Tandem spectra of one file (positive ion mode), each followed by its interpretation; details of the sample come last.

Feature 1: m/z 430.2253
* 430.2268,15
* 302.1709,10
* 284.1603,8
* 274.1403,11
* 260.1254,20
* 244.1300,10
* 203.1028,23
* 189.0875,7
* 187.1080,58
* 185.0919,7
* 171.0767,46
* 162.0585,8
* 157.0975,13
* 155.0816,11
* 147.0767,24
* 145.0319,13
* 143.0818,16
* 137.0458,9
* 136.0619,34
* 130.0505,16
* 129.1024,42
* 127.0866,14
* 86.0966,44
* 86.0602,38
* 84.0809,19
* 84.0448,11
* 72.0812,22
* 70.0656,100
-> Fragments with one fitting formula: 171.0767 C7H11N2O3+, 157.0975 C7H13N2O2+, 155.0816 C7H11N2O2+, 147.0767 C5H11N2O3+, 143.0818 C6H11N2O2+, 137.0458 C5H5N4O+, 136.0619 C5H6N5+, 130.0505 C5H8NO3+, 129.1024 C6H13N2O+, 127.0866 C6H11N2O+, 86.0966 C5H12N+, 86.0602 C4H8NO+, 84.0809 C5H10N+, 84.0448 C4H6NO+, 72.0812 C4H10N+, 70.0656 C4H8N+. Possible markers: 136.0619 (protonated adenine), 86.0966 (leucine or isoleucine immonium), 84.0809 (lysine or pipecolate immonium). Retention time: 1.5 min.

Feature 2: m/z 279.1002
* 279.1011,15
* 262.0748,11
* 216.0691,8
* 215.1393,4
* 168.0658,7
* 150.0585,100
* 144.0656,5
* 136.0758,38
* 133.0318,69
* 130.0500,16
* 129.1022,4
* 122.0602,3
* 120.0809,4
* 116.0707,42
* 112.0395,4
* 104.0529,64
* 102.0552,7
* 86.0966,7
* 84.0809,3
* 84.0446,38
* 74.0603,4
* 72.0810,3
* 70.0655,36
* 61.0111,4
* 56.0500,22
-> [M+H]+ of C10H18N2O5S; best candidate, uncertain: gamma-Glutamylmethionine, CSCCC(NC(=O)CCC(N)C(=O)O)C(=O)O. Likely class: Carboxylic acids and derivatives. (p = 0.59). Retention time: 1.6 min.
Fragment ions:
- 56.0500: C3H6N+
- 61.0111: C2H5S+
- 70.0655: C4H8N+
- 84.0446: C4H6NO+
- 86.0966: C5H12N+
- 102.0552: C4H8NO2+
- 104.0529: C4H10NS+
- 112.0395: C5H6NO2+
- 116.0707: C5H10NO2+
- 120.0809: C8H10N+
- 130.0500: C5H8NO3+
- 133.0318: C5H9O2S+
- 136.0758: C8H10NO+
- 144.0656: C6H10NO3+
- 150.0585: C5H12NO2S+
- 168.0658: C8H10NO3+
- 216.0691: C9H14NO3S+ loss of CH5NO2
- 262.0748: C10H16NO5S+ loss of NH3
- 279.1011: C10H19N2O5S+ precursor
Structure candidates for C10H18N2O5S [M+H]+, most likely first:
- gamma-Glutamylmethionine, CSCCC(NC(=O)CCC(N)C(=O)O)C(=O)O: 0.59
- none of these: 0.41

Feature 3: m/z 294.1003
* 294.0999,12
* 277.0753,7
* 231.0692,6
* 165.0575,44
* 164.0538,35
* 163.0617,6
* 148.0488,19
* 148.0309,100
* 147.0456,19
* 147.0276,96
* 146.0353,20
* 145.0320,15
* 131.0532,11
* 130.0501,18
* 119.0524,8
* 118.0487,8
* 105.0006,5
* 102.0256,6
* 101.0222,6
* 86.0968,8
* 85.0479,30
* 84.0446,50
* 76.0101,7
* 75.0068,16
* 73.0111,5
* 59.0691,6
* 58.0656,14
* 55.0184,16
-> Neutral losses: C5H7NO3 to 165.0575. Fragments with one fitting formula: 130.0501 C5H8NO3+, 86.0968 C5H12N+, 84.0446 C4H6NO+, 58.0656 C3H8N+, 55.0184 C3H3O+. Possible markers: 84.0446 (glutamate or glutamine fragment). Retention time: 2.8 min.

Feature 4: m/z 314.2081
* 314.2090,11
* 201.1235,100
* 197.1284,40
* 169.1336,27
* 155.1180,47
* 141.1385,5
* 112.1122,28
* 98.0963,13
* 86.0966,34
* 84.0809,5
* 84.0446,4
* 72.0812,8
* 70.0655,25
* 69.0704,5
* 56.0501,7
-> Ion C15H28N3O4+, likely [M+H]+ of C15H27N3O4; structure open. (p = 0.78). Retention time: 3.6 min.
Fragment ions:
- 56.0501: C3H6N+
- 69.0704: C5H9+
- 70.0655: C4H8N+
- 72.0812: C4H10N+
- 84.0809: C5H10N+
- 86.0966: C5H12N+
- 98.0963: C6H12N+
- 112.1122: C7H14N+
- 141.1385: C8H17N2+
- 155.1180: C8H15N2O+
- 169.1336: C9H17N2O+
- 197.1284: C10H17N2O2+
- 201.1235: C9H17N2O3+
- 314.2090: C15H28N3O4+ precursor

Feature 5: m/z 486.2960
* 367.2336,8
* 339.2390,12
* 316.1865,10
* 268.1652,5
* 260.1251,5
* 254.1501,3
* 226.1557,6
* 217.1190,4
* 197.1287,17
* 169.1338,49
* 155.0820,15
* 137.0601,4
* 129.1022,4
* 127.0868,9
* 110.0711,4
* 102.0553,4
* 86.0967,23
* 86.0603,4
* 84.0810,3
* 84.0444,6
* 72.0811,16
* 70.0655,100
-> Fragments with one fitting formula: 169.1338 C9H17N2O+, 155.0820 C7H11N2O2+, 127.0868 C6H11N2O+, 86.0967 C5H12N+, 84.0444 C4H6NO+, 72.0811 C4H10N+, 70.0655 C4H8N+. Possible markers: 86.0967 (leucine or isoleucine immonium), 70.0655 (proline immonium). Formula candidates: C27H40N3O5+, score 0.09. Retention time: 4.0 min.

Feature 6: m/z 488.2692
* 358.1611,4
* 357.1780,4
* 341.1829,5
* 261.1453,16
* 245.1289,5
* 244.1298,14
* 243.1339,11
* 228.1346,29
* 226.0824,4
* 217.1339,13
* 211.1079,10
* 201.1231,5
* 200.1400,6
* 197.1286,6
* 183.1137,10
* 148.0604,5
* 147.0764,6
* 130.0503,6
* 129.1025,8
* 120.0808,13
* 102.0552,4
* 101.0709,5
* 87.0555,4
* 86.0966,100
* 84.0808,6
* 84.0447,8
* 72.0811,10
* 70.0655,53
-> Fragments with one fitting formula: 148.0604 C5H10NO4+, 147.0764 C5H11N2O3+, 130.0503 C5H8NO3+, 129.1025 C6H13N2O+, 120.0808 C8H10N+, 101.0709 C4H9N2O+, 86.0966 C5H12N+, 84.0808 C5H10N+, 84.0447 C4H6NO+, 72.0811 C4H10N+, 70.0655 C4H8N+. Possible markers: 86.0966 (leucine or isoleucine immonium), 70.0655 (proline immonium). Retention time: 4.1 min.

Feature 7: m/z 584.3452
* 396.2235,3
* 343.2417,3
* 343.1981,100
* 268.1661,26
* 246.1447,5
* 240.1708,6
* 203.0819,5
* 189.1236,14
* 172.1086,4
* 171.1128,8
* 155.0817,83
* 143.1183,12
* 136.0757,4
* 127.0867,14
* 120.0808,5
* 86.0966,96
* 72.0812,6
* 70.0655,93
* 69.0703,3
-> Fragments with one fitting formula: 171.1128 C8H15N2O2+, 155.0817 C7H11N2O2+, 143.1183 C7H15N2O+, 127.0867 C6H11N2O+, 120.0808 C8H10N+, 86.0966 C5H12N+, 72.0812 C4H10N+, 70.0655 C4H8N+. Possible markers: 86.0966 (leucine or isoleucine immonium), 70.0655 (proline immonium). Formula candidates: C31H46N5O6+, score 0.22. Retention time: 5.4 min.

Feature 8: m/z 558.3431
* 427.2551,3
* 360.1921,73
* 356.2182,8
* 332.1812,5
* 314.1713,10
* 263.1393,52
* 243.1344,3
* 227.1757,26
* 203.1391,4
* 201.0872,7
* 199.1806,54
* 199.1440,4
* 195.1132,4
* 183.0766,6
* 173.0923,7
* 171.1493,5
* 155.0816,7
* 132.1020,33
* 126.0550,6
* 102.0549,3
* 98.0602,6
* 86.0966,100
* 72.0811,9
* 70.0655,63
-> Fragments with one fitting formula: 173.0923 C7H13N2O3+, 171.1493 C9H19N2O+, 155.0816 C7H11N2O2+, 132.1020 C6H14NO2+, 126.0550 C6H8NO2+, 98.0602 C5H8NO+, 86.0966 C5H12N+, 72.0811 C4H10N+, 70.0655 C4H8N+. Possible markers: 86.0966 (leucine or isoleucine immonium), 70.0655 (proline immonium). Retention time: 5.6 min.

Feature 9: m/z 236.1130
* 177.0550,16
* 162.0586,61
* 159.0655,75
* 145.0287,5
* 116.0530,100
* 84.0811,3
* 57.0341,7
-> Ion formula C9H18NO6+; adduct and structure open. Much of the strong signal is not assigned to this ion. Retention time: 6.3 min.

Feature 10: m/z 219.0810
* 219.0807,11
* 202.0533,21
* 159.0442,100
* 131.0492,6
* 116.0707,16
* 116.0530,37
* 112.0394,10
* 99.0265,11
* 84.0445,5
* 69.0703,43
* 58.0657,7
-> Tentative composition C8H15N2O3S+. This scan alone may not settle the call. (p = 0.52). Retention time: 6.8 min.
Fragment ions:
- 58.0657: C3H8N+
- 69.0703: C5H9+
- 84.0445: C4H6NO+
- 99.0265: C5H7S+
- 112.0394: C5H6NO2+
- 116.0530: C5H10NS+
- 116.0707: C5H10NO2+
- 202.0533: C8H12NO3S+ loss of NH3
- 219.0807: C8H15N2O3S+ precursor

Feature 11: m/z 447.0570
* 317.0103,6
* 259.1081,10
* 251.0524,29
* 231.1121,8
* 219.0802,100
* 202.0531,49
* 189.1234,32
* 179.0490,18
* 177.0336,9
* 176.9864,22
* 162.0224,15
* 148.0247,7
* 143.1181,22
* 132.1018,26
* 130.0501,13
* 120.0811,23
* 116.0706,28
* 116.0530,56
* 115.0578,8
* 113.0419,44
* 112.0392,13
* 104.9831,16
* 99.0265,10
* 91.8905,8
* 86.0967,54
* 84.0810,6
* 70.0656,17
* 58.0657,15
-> Fragments with one fitting formula: 143.1181 C7H15N2O+, 132.1018 C6H14NO2+, 130.0501 C5H8NO3+, 120.0811 C8H10N+, 116.0706 C5H10NO2+, 112.0392 C5H6NO2+, 86.0967 C5H12N+, 84.0810 C5H10N+, 70.0656 C4H8N+, 58.0657 C3H8N+. Possible markers: 120.0811 (phenylalanine immonium), 86.0967 (leucine or isoleucine immonium), 70.0656 (proline immonium). Retention time: 7.4 min.

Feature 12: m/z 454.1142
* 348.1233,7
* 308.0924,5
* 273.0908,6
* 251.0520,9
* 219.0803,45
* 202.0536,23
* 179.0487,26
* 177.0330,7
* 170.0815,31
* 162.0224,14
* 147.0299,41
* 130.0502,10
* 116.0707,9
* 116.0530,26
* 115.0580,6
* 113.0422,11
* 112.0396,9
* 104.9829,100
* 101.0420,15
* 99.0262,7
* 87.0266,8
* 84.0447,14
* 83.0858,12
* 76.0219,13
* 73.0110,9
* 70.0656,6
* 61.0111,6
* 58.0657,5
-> Formula candidates: C24H24NO4S2+, score 0.71. The first would be C24H23NO4S2 as [M+H]+. Under C24H24NO4S2+: main product ions: 348.1233 C21H18NO4+, 308.0924 C18H14NO4+, 273.0908 C19H13O2+, 251.0520 C16H11OS+, 219.0803 C16H11O+, 202.0536 C8H12NO3S+, 179.0487 C13H7O+, 170.0815 C8H12NO3+, 162.0224 C5H8NO3S+, 147.0299 C6H11S2+, 130.0502 C5H8NO3+, 116.0707 C5H10NO2+, 116.0530 C5H10NS+, 115.0580 C6H11S+, 113.0422 C6H9S+, 112.0396 C5H6NO2+, 104.9829 C3H5S2+, 101.0420 C5H9S+, 99.0262 C5H7S+, 87.0266 C4H7S+, 84.0447 C4H6NO+, 83.0858 C6H11+, 76.0219 C2H6NS+, 73.0110 C3H5S+, 70.0656 C4H8N+, 61.0111 C2H5S+, 58.0657 C3H8N+. Retention time: 7.5 min.

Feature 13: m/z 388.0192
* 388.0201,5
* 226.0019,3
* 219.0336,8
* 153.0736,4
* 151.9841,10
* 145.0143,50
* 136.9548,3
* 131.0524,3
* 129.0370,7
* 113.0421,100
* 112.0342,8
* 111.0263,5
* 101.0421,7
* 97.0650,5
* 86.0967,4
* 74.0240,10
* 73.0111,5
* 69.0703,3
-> Fragments with one fitting formula: 97.0650 C6H9O+, 74.0240 C2H4NO2+. Formula candidates: C14H15ClN3O4S2+, score 0.18. Retention time: 7.6 min.

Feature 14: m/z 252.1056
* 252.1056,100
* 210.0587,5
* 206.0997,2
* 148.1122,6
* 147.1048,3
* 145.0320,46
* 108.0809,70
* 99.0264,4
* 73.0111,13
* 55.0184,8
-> [M+H]+ of C13H17NO2S; best candidate, uncertain: C=CCSCC(NCc1ccccc1)C(=O)O. Likely class: Carboxylic acids and derivatives. (p = 0.68). Retention time: 7.9 min.
Fragment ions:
- 55.0184: C3H3O+
- 73.0111: C3H5S+
- 99.0264: C5H7S+
- 108.0809: C7H10N+
- 145.0320: C6H9O2S+
- 148.1122: C10H14N+
- 210.0587: C10H12NO2S+ loss of C3H6
- 252.1056: C13H18NO2S+ precursor
Structure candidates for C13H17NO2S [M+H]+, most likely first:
- C=CCSCC(NCc1ccccc1)C(=O)O: 0.68
- none of these: 0.32

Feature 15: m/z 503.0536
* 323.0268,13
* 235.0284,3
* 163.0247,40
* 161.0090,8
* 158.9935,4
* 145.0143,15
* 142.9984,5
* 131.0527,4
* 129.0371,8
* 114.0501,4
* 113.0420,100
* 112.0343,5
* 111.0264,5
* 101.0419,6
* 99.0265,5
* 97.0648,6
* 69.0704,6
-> Fragments with one fitting formula: 97.0648 C6H9O+, 69.0704 C5H9+. Retention time: 8.0 min.

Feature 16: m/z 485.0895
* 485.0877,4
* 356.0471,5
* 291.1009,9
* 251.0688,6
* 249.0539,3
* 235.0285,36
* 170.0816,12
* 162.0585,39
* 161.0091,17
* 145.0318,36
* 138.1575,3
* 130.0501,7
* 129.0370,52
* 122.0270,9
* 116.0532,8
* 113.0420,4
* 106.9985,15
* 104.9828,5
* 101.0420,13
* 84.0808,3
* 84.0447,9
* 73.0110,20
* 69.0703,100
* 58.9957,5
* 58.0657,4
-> Fragments with one fitting formula: 170.0816 C8H12NO3+, 130.0501 C5H8NO3+, 84.0447 C4H6NO+, 69.0703 C5H9+. Formula candidates: C16H25N2O11S2+, score 0.29. Retention time: 8.2 min.

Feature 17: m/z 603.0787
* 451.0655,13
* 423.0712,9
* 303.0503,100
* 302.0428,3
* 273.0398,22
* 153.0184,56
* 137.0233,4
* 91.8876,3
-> Tentative composition C30H19O14+. (p = 0.65). Retention time: 8.2 min.
Fragment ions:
- 137.0233: C7H5O3+
- 153.0184: C7H5O4+
- 273.0398: C14H9O6+
- 303.0503: C15H11O7+
- 423.0712: C22H15O9+
- 451.0655: C23H15O10+
Structure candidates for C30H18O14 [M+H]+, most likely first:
- O=C1c2c(O)cc(O)cc2OC2(c3ccc(O)c(O)c3)Oc3ccc(-c4oc5cc(O)cc(O)c5c(=O)c4O)cc3OC12O: 0.43
- O=C1c2c(O)cc(O)cc2OC2(c3ccc(O)c(O)c3)Oc3cc(-c4oc5cc(O)cc(O)c5c(=O)c4O)ccc3OC12O: 0.09
- none of these: 0.48

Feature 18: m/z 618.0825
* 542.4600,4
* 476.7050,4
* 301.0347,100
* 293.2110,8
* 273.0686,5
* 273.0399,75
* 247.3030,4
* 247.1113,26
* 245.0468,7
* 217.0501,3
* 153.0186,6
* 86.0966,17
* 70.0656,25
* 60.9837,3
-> Fragments with one fitting formula: 86.0966 C5H12N+, 70.0656 C4H8N+. Possible markers: 86.0966 (leucine or isoleucine immonium), 70.0656 (proline immonium). Retention time: 8.3 min.

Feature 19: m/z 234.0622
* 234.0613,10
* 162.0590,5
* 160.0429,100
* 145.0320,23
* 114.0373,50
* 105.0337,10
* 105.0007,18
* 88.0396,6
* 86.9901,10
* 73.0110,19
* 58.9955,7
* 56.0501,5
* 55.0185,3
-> Ion C9H16NO2S2+, likely [M+H]+ of C9H15NO2S2; structure open. Likely class: Carboxylic acids and derivatives. (p = 0.82). Retention time: 8.9 min.
Fragment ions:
- 56.0501: C3H6N+
- 58.9955: C2H3S+
- 73.0110: C3H5S+
- 86.9901: C3H3OS+
- 88.0396: C3H6NO2+
- 105.0007: C3H5O2S+
- 105.0337: C7H5O+
- 114.0373: C5H8NS+
- 145.0320: C6H9O2S+ loss of C3H7NS
- 160.0429: C6H10NO2S+ loss of C3H6S
- 162.0590: C6H12NO2S+ loss of C3H4S
- 234.0613: C9H16NO2S2+ precursor

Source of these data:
Source given for the study: 818|Bacteroides thetaiotaomicron
Mass spectrometer: Q Exactive
Study design: Bacteroides thetaiotaomicron was cultured anaerobically in PSB medium enriched with extracts of burger ingredients. Cultures and uninoculated ingredient-medium references were sampled at 0 h and 72 h to see how the gut bacterium transforms food compounds.
This injection: treatment: Onions extract; time: 0 h; medium: PSB; method: C18 reverse phase, positive mode, Q Exactive; extract: C18 SPE, methanol-water (1:1)
Study: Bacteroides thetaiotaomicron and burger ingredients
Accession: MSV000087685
